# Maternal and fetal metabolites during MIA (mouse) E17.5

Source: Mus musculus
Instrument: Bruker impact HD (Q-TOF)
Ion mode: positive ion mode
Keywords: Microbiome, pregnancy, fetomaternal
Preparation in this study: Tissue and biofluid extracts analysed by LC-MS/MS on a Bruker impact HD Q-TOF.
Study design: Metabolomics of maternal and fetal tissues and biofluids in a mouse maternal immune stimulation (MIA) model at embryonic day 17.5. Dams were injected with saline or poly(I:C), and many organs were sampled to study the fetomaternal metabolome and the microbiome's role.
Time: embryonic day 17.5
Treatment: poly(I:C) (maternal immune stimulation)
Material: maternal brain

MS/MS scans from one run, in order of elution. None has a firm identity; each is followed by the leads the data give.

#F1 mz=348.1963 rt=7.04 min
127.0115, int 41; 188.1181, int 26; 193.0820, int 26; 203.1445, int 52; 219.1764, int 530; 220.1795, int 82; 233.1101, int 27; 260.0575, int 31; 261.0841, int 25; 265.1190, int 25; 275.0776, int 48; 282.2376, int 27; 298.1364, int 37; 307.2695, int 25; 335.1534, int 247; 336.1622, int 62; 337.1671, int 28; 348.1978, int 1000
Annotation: Best ion formula, uncertain: C23H26NO2+.

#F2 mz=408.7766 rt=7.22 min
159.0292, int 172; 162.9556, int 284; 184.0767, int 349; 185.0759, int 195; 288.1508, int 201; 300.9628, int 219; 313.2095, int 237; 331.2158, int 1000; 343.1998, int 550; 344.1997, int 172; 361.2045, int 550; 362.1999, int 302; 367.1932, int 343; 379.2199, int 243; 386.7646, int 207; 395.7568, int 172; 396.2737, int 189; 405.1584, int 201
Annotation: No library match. Formula: undetermined.

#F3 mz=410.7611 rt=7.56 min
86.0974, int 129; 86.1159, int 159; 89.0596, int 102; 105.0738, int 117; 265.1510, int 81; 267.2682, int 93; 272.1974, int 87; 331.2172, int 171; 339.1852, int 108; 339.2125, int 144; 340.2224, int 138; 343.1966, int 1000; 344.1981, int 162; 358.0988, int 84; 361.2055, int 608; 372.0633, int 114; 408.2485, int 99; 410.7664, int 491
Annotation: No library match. Formula: undetermined. Fragments with one fitting formula: 89.0596 C4H9O2+, 86.0974 C5H12N+.

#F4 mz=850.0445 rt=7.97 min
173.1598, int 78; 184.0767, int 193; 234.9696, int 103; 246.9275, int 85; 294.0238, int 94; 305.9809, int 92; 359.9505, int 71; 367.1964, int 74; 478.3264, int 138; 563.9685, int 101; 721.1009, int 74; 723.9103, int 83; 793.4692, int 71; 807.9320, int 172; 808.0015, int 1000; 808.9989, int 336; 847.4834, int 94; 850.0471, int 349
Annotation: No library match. Formula: undetermined. Neutral losses: C3H6 to 808.0015.

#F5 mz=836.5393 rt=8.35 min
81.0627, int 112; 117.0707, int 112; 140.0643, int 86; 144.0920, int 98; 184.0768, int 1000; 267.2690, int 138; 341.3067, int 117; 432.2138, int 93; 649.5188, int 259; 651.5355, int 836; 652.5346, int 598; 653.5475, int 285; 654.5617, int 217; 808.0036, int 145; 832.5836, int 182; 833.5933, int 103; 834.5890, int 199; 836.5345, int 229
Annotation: Best ion formula, uncertain: C44H80NNaO10P+.
Fragment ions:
- 836.5345 precursor
- 341.3067 C21H41O3+
- 267.2690 C18H35O+
- 184.0768 C12H10NO+
- 117.0707 C9H9+

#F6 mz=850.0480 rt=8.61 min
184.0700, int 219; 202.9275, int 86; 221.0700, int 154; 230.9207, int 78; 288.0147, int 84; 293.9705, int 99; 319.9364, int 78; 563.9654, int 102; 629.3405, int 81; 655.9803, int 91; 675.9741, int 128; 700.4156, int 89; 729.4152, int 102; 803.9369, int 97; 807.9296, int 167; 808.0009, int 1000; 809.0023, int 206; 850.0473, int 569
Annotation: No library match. Formula: undetermined. Neutral losses: C3H6 to 808.0009.

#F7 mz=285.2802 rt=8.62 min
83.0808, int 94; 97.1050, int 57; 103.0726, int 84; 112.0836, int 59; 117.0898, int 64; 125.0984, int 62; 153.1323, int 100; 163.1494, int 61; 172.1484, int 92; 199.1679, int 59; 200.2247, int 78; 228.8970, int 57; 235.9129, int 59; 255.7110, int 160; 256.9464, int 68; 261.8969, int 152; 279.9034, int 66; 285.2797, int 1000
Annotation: Best ion formula, uncertain: C18H37O2+. This scan alone may not settle the call.

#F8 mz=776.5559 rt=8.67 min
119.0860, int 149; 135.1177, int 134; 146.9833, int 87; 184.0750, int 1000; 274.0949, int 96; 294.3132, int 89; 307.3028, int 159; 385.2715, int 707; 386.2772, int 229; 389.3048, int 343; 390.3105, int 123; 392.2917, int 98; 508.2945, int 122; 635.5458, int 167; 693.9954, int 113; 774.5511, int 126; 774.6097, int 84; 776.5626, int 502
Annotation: Best ion formula, uncertain: C45H79NO7P+. Likely class: Glycerophospholipids.
Fragment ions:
- 776.5626 precursor
- 508.2945 C28H45O6P+•
- 392.2917 C20H43NO4P+
- 389.3048 C25H41O3+
- 385.2715 C18H42O6P+
- 184.0750 C12H10NO+
- 135.1177 C10H15+
- 119.0860 C9H11+
